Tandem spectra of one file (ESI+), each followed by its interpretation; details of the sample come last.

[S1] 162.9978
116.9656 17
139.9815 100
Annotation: Reads as inorganic or metal-containing ion. Eluted at 5.3 min.

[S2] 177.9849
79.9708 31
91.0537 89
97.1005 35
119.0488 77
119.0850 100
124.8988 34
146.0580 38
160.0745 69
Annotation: Reads as inorganic or metal-containing ion. This scan alone may not settle the call. Eluted at 5.3 min.

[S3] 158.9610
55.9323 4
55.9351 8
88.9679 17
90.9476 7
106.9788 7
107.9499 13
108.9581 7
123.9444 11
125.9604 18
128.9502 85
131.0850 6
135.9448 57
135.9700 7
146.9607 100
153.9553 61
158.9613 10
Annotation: Reads as inorganic or metal-containing ion. Eluted at 5.5 min.

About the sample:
Instrument: LTQ Orbitrap Elite
Study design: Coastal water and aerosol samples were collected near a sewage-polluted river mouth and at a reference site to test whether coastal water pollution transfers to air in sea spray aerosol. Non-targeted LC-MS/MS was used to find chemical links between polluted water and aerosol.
Sample metadata: run type: blank
Study: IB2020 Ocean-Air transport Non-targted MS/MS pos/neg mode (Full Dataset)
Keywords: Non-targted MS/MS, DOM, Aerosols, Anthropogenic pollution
